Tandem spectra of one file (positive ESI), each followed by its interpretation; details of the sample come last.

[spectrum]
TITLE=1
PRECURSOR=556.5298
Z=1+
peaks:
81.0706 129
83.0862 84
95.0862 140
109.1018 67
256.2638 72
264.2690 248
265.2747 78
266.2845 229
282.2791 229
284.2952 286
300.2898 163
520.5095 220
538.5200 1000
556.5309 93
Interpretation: Probably Cer 34:0;O3, C34H69NO4, as [M+H]+. Confidence 0.89. RT 12.7 min.
Fragment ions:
  556.5309: C34H70NO4+ (precursor)
  538.5200: C34H68NO3+ loss of H2O
  520.5095: C34H66NO2+ loss of 2 H2O
  300.2898: C18H38NO2+
  284.2952: C18H38NO+
  282.2791: C18H36NO+
  266.2845: C18H36N+
  264.2690: C18H34N+
  256.2638: C16H34NO+
  109.1018: C8H13+
  95.0862: C7H11+
  83.0862: C6H11+
  81.0706: C6H9+

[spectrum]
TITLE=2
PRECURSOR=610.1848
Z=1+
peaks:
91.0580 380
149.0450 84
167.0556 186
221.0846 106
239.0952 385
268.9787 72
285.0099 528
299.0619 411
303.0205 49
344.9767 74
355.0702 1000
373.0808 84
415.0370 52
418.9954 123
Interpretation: Reads as siloxane background ion. Confidence 0.95. RT 12.7 min.

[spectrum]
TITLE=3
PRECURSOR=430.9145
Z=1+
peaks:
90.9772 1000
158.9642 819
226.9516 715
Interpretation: Reads as salt cluster ion (C6H6O12Na7+). Confidence 0.84. RT 12.7 min.

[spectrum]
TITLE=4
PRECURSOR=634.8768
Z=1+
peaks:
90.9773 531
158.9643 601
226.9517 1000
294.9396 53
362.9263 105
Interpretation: Reads as inorganic or metal-containing ion. Confidence 0.80. RT 12.7 min.

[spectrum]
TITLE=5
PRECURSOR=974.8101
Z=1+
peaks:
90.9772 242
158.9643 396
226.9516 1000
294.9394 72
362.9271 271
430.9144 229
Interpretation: Reads as salt cluster ion (C14H10O24F6Na13+). Confidence 0.88. RT 12.8 min.

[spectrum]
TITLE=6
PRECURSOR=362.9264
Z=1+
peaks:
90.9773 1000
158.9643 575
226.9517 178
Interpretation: Reads as inorganic or metal-containing ion. Confidence 0.80. RT 12.8 min.

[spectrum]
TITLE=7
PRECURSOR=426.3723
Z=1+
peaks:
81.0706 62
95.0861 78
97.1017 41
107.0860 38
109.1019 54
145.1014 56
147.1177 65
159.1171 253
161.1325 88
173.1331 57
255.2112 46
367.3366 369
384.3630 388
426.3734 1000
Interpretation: Tentative composition C29H48NO+. Likely class: Steroids and steroid derivatives. Confidence 0.76. RT 12.8 min.
Chance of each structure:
  CC(=O)NC1CCC2(C)C(=CC=C3C2CCC2(C)C3CCC2C(C)CCCC(C)C)C1 as [M+H]+: 7%
  CC(=O)NC1CC2C3CCC(C(C)CCCC(C)C)C3(C)CCC2C2(C)CCC(O)CC12O as [M+H-2H2O]+: 4%
  none of these: 89%
Fragment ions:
  426.3734: C29H48NO+ (precursor)
  384.3630: C27H46N+ loss of C2H2O
  367.3366: C27H43+ loss of C2H5NO
  255.2112: C19H27+
  173.1331: C13H17+
  161.1325: C12H17+
  159.1171: C12H15+
  147.1177: C11H15+
  145.1014: C11H13+
  109.1019: C8H13+
  107.0860: C8H11+
  97.1017: C7H13+
  95.0861: C7H11+
  81.0706: C6H9+

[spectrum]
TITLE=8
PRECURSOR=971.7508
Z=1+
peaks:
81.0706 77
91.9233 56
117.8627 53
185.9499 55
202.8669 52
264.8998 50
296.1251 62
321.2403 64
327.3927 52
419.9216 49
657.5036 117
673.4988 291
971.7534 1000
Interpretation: Tentative composition C57H104NaO10+. Another ion of the same compound would help confirm this. RT 12.9 min.

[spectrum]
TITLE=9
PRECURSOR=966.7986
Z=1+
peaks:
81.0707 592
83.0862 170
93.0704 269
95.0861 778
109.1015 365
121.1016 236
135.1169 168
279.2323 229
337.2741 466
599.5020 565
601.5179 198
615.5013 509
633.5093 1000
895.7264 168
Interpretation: Tentative composition C57H108NO10+. RT 13.0 min.
Fragment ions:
  895.7264: C53H99O10+ loss of C4H9N
  633.5093: C39H69O6+
  337.2741: C21H37O3+
  279.2323: C18H31O2+
  135.1169: C10H15+
  121.1016: C9H13+
  109.1015: C8H13+
  95.0861: C7H11+
  93.0704: C7H9+
  83.0862: C6H11+
  81.0707: C6H9+

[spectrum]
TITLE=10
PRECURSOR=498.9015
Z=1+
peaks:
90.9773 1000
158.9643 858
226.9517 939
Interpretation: Reads as salt cluster ion (C7H3O10F6Na6+). Confidence 0.96. RT 13.1 min.

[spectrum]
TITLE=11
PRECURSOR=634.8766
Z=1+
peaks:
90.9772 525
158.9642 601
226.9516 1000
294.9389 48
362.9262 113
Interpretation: Reads as inorganic or metal-containing ion. Confidence 0.80. RT 13.2 min.

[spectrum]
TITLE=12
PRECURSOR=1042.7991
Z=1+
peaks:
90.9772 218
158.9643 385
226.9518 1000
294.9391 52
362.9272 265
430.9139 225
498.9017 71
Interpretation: Reads as salt cluster ion (C15H11O26F6Na14+). Confidence 0.90. RT 13.2 min.

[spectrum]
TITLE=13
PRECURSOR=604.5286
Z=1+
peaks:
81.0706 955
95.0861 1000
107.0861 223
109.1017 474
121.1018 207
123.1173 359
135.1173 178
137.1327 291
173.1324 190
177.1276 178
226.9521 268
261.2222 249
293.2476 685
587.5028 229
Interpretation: Ion C38H70NO4+, likely [M+NH4]+ of C38H66O4; structure open. Likely class: Fatty Acyls. Confidence 0.98. RT 13.2 min.
Chance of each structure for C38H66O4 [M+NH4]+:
  CCC=CCC=CCC=CCCCCCCCC(=O)OC(C=CCCCCCCCC)CCCCCCCCC(=O)O: 5%
  CCCCCCC=CCC=CCCCCCCCC(=O)OC(C=CCC=CCCCCCC)CCCCCCC(=O)O: 4%
  CCCCCC=CCC=CCCCCCCCC(=O)OCCOC(=O)CCCCCCCC=CCC=CCCCCC: 4%
  CCCCCC(C=CC=CCCCCCCCC(=O)OC)C(C=CC=CCCCCCCCC(=O)OC)CCCCC (in silico): 4%
  none of these: 83%
Fragment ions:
  587.5028: C38H67O4+ loss of NH3
  293.2476: C19H33O2+
  261.2222: C18H29O+
  177.1276: C12H17O+
  173.1324: C13H17+
  137.1327: C10H17+
  135.1173: C10H15+
  123.1173: C9H15+
  121.1018: C9H13+
  109.1017: C8H13+
  107.0861: C8H11+
  95.0861: C7H11+
  81.0706: C6H9+

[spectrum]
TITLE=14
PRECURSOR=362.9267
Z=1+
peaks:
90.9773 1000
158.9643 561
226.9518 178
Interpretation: Reads as inorganic or metal-containing ion. Confidence 0.80. RT 13.6 min.

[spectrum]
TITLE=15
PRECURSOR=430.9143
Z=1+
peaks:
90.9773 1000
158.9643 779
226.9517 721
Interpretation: Reads as salt cluster ion (C6H6O12Na7+). Confidence 0.84. RT 13.6 min.

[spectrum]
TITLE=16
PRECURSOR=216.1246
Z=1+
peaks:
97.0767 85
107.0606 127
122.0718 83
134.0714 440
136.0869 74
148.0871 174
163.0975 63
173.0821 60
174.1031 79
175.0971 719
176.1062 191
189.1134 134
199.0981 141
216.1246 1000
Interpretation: Ion formula C11H14N5+; adduct and structure open. Confidence 1.00. RT 13.6 min.
Fragment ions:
  216.1246: C11H14N5+ (precursor)
  199.0981: C11H11N4+ loss of NH3
  189.1134: C10H13N4+ loss of HCN
  176.1062: C9H12N4+•
  174.1031: C10H12N3+ loss of CH2N2
  173.0821: C9H9N4+ loss of C2H5N
  163.0975: C8H11N4+ loss of C3H3N
  148.0871: C8H10N3+ loss of C3H4N2
  136.0869: C7H10N3+ loss of C4H4N2
  134.0714: C7H8N3+ loss of C4H6N2
  122.0718: C6H8N3+ loss of C5H6N2
  107.0606: C6H7N2+
  97.0767: C5H9N2+

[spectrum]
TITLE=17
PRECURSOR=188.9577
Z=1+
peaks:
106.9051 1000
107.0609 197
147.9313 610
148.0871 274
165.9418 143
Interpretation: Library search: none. No confident formula. RT 13.6 min.

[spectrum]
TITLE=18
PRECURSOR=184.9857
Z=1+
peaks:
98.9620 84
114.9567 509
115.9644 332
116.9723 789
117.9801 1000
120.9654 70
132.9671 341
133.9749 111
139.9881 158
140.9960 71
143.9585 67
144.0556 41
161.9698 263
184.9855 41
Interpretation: Reads as inorganic or metal-containing ion. Confidence 0.80. RT 13.6 min.

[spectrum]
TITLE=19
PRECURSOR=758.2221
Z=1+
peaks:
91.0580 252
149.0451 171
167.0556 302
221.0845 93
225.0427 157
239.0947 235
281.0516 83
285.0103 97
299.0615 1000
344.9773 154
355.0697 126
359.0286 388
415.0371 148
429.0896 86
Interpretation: Reads as siloxane background ion. Confidence 0.95. RT 13.7 min.

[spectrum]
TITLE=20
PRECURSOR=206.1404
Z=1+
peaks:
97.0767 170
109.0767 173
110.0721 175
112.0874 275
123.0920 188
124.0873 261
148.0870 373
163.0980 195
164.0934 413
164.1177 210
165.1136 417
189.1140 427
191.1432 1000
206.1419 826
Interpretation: Ion formula C10H16N5+; adduct and structure open. Confidence 0.97. RT 13.7 min.
Fragment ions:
  206.1419: C10H16N5+ (precursor)
  189.1140: C10H13N4+ loss of NH3
  165.1136: C8H13N4+ loss of C2H3N
  164.0934: C7H10N5+ loss of C3H6
  163.0980: C8H11N4+ loss of C2H5N
  148.0870: C8H10N3+ loss of C2H6N2
  124.0873: C6H10N3+ loss of C4H6N2
  123.0920: C7H11N2+ loss of C3H5N3
  112.0874: C5H10N3+ loss of C5H6N2
  110.0721: C5H8N3+ loss of C5H8N2
  109.0767: C6H9N2+ loss of C4H7N3
  97.0767: C5H9N2+

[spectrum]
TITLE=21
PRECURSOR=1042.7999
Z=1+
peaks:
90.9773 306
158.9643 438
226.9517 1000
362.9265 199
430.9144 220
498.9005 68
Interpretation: Reads as salt cluster ion (C15H11O26F6Na14+). Confidence 0.90. RT 13.7 min.

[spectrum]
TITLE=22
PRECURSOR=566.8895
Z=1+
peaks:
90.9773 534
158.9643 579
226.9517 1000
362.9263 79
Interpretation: Reads as inorganic or metal-containing ion. Confidence 0.80. RT 13.8 min.

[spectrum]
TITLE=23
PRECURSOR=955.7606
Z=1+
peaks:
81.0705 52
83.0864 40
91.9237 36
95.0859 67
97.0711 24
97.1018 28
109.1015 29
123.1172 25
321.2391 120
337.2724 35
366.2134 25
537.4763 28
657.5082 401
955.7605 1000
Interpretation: Tentative composition C57H104NaO9+. RT 13.8 min.
Fragment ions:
  955.7605: C57H104NaO9+ (precursor)
  337.2724: C19H38NaO3+
  123.1172: C9H15+
  109.1015: C8H13+
  97.1018: C7H13+
  95.0859: C7H11+
  83.0864: C6H11+
  81.0705: C6H9+

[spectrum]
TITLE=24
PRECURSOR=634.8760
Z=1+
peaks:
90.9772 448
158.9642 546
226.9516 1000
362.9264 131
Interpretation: Reads as inorganic or metal-containing ion. Confidence 0.80. RT 13.8 min.

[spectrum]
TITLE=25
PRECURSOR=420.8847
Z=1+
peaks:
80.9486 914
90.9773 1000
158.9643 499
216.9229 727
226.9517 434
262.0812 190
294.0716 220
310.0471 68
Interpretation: Reads as inorganic or metal-containing ion. Confidence 0.80. RT 13.8 min.

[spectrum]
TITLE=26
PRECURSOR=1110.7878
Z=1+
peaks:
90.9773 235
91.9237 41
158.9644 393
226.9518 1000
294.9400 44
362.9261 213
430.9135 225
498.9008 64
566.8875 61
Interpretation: Reads as salt cluster ion (C16H12O28F6Na15+). Confidence 0.89. RT 13.8 min.

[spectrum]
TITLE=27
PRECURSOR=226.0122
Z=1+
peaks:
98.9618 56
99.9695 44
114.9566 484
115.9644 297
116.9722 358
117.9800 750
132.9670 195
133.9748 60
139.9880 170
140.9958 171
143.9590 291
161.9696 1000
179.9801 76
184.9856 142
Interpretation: Reads as inorganic or metal-containing ion. Confidence 0.80. RT 13.8 min.

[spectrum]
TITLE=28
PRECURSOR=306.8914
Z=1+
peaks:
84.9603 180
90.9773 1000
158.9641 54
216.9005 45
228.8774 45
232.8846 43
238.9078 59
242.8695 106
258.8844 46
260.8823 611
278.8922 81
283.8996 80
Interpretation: Reads as inorganic or metal-containing ion. Confidence 0.80. RT 13.8 min.

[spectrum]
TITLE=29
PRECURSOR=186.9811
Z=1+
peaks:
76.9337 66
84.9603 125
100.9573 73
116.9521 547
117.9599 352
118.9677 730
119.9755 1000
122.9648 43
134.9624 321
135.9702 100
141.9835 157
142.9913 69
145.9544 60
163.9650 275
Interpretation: Reads as inorganic or metal-containing ion. Confidence 0.80. RT 13.8 min.

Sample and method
Source: Mus musculus
Instrument: Q Exactive
Preparation in this study: Microflow LC on a Q Exactive.
Study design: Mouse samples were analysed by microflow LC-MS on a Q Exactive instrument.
Method: microflow LC, Q Exactive
Title: 07192021 samples QE data
Repository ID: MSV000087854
